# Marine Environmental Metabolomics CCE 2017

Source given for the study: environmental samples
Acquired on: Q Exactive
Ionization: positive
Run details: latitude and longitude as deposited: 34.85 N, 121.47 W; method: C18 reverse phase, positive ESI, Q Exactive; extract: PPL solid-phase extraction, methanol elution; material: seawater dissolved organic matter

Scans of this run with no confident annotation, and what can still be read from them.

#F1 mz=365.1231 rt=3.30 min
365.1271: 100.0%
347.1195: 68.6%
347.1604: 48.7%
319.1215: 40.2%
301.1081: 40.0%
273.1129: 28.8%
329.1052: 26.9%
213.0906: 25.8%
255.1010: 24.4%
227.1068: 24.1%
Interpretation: Unassigned.

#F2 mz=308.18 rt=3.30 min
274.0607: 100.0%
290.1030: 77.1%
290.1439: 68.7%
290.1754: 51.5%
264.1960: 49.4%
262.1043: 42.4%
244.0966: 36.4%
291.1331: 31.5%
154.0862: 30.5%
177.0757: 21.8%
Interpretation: Unknown.

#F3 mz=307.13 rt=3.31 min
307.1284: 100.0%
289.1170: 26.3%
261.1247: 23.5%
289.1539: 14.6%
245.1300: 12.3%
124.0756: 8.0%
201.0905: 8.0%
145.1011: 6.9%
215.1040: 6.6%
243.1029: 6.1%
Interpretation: No confident match or formula.

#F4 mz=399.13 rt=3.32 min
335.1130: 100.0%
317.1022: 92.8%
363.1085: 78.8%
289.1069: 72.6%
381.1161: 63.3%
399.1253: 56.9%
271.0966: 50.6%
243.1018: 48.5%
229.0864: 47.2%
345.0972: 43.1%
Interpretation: Reads as calcium adduct ion (CaC15H28O8Na+).

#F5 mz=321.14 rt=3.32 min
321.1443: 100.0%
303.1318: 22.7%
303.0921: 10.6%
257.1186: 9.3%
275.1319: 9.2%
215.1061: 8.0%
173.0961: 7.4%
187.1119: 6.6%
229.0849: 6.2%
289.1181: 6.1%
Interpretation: Likely metal adduct ion.

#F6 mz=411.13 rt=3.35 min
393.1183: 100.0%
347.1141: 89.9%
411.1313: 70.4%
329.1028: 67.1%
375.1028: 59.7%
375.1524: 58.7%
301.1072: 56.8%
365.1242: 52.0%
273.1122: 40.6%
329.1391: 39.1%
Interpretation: Not annotated.

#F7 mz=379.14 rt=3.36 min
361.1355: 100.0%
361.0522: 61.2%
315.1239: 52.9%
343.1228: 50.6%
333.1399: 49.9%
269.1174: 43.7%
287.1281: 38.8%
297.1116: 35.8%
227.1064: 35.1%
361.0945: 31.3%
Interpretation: No confident match or formula.

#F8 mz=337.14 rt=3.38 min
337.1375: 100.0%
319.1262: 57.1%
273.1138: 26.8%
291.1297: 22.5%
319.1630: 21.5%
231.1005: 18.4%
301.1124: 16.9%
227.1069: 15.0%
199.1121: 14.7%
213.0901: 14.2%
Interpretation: Not annotated.
